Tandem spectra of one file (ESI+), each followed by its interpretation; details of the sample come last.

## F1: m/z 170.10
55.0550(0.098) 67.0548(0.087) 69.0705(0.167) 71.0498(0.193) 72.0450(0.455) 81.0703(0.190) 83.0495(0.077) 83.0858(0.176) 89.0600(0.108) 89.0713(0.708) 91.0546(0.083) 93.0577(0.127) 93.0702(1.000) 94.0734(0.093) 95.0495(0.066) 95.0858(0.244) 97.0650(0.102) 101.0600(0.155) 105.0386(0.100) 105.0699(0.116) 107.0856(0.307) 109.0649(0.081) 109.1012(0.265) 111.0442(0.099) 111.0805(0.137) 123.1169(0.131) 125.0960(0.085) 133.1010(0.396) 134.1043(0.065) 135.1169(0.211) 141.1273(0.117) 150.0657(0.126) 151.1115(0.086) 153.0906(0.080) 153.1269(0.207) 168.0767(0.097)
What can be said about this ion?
Low-mass fragments fit 123.1169 C9H15+, 109.1012 C8H13+, 107.0856 C8H11+, 95.0858 C7H11+, 93.0702 C7H9+, 89.0713 C3H9N2O+, 83.0858 C6H11+, 81.0703 C6H9+, 69.0705 C5H9+, 67.0548 C5H7+, 55.0550 C4H7+. Formula: undetermined. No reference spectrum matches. It comes off at 12.8 min.

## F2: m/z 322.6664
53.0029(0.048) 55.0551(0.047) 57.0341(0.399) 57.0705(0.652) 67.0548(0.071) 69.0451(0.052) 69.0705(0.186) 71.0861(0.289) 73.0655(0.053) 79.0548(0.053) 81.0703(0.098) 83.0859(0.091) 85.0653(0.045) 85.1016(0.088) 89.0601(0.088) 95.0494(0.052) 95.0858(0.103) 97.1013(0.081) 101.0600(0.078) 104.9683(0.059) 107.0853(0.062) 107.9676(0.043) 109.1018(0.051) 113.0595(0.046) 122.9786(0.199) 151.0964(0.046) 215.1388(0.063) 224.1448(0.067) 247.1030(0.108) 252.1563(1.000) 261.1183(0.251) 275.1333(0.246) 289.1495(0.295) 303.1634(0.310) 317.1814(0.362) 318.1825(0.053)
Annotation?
Low-mass fragments fit 109.1018 C8H13+, 107.0853 C8H11+, 101.0600 C5H9O2+, 97.1013 C7H13+, 95.0858 C7H11+, 95.0494 C6H7O+, 89.0601 C4H9O2+, 85.1016 C6H13+, 83.0859 C6H11+, 81.0703 C6H9+, 79.0548 C6H7+, 73.0655 C4H9O+, 71.0861 C5H11+, 69.0705 C5H9+, 69.0451 C3H5N2+, 67.0548 C5H7+, 57.0705 C4H9+, 57.0341 C3H5O+. Formula: undetermined. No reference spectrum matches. It comes off at 12.8 min.

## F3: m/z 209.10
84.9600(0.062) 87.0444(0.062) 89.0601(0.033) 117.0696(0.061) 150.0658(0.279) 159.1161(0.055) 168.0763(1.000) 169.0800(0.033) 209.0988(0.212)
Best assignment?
Low-mass fragments fit 117.0696 C9H9+. Formula: undetermined. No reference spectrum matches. It comes off at 12.8 min.

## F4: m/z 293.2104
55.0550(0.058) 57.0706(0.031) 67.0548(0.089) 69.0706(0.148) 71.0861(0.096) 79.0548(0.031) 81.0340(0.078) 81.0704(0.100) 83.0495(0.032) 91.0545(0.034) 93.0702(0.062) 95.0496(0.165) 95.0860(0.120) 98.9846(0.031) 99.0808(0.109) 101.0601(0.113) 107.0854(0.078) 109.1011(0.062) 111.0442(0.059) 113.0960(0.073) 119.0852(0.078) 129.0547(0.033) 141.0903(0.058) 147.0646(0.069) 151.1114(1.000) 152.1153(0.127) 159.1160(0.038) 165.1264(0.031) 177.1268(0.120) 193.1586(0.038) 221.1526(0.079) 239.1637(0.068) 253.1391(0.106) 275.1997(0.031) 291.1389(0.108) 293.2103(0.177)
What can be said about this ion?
Low-mass fragments fit 119.0852 C9H11+, 111.0442 C6H7O2+, 109.1011 C8H13+, 107.0854 C8H11+, 101.0601 C5H9O2+, 99.0808 C6H11O+, 95.0860 C7H11+, 95.0496 C6H7O+, 93.0702 C7H9+, 81.0704 C6H9+, 81.0340 C5H5O+, 71.0861 C5H11+, 69.0706 C5H9+, 67.0548 C5H7+, 55.0550 C4H7+. Formula: undetermined. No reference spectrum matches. It comes off at 12.9 min.

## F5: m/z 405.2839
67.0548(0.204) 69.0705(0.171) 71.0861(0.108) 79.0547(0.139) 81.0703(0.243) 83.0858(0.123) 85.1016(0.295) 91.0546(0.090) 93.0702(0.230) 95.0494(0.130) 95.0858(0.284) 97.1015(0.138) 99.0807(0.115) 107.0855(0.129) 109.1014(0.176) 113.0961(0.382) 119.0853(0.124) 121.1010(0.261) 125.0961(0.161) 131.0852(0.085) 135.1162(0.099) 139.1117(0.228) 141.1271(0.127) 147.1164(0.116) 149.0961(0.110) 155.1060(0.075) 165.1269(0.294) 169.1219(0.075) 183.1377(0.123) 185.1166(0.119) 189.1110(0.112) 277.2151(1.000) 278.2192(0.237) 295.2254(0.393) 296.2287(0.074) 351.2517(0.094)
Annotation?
Low-mass fragments fit 149.0961 C10H13O+, 125.0961 C8H13O+, 121.1010 C9H13+, 119.0853 C9H11+, 113.0961 C7H13O+, 109.1014 C8H13+, 107.0855 C8H11+, 99.0807 C6H11O+, 97.1015 C7H13+, 95.0858 C7H11+, 95.0494 C6H7O+, 93.0702 C7H9+, 91.0546 C7H7+, 85.1016 C6H13+, 83.0858 C6H11+, 81.0703 C6H9+, 79.0547 C6H7+, 71.0861 C5H11+, 69.0705 C5H9+, 67.0548 C5H7+. Formula: undetermined. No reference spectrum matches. It comes off at 12.9 min.

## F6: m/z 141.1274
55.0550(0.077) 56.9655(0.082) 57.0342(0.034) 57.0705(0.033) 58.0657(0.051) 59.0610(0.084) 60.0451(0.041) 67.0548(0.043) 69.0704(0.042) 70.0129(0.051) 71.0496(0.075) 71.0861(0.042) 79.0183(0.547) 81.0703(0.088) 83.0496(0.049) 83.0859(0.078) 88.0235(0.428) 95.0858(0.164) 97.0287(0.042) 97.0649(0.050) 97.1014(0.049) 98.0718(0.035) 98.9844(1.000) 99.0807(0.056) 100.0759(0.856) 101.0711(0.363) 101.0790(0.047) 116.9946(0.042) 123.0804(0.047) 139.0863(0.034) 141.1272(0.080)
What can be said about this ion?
Low-mass fragments fit 99.0807 C6H11O+, 97.0649 C6H9O+, 95.0858 C7H11+, 83.0859 C6H11+, 81.0703 C6H9+, 71.0496 C4H7O+, 55.0550 C4H7+. Formula: undetermined. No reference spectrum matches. It comes off at 12.9 min.

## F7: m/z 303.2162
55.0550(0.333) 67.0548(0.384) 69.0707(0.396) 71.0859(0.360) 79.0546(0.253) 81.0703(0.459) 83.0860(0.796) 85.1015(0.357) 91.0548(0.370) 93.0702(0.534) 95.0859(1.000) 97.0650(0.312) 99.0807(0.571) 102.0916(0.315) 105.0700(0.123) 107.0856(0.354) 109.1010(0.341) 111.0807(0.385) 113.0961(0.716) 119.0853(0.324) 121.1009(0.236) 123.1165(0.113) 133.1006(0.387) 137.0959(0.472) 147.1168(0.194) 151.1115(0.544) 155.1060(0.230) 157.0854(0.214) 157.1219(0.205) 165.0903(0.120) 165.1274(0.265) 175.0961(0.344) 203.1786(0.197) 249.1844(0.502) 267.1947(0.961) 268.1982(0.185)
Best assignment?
Low-mass fragments fit 123.1165 C9H15+, 113.0961 C7H13O+, 111.0807 C7H11O+, 109.1010 C8H13+, 107.0856 C8H11+, 105.0700 C8H9+, 102.0916 C5H12NO+, 99.0807 C6H11O+, 97.0650 C6H9O+, 95.0859 C7H11+, 93.0702 C7H9+, 91.0548 C7H7+, 85.1015 C6H13+, 83.0860 C6H11+, 81.0703 C6H9+, 79.0546 C6H7+, 71.0859 C5H11+, 69.0707 C5H9+, 67.0548 C5H7+, 55.0550 C4H7+. Commonly read as 91.0548 (benzyl or tropylium), though other structures fit. Formula: undetermined. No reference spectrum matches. It comes off at 12.9 min.

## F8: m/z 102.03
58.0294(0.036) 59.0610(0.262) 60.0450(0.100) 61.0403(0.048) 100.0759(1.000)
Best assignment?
Formula: undetermined. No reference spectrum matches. It comes off at 12.9 min.

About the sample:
Organism or sample type: Streptomyces griseoflavus
Mass spectrometer: Q Exactive
Preparation in this study: LC-purified hormaomycin analysed on a Q Exactive mass spectrometer.
Method: Q Exactive
Material: hormaomycin (LC purified)
Run type: standard
Strain: W384
Data set: hormaomycin (Streptomyces griseoflavus W384)
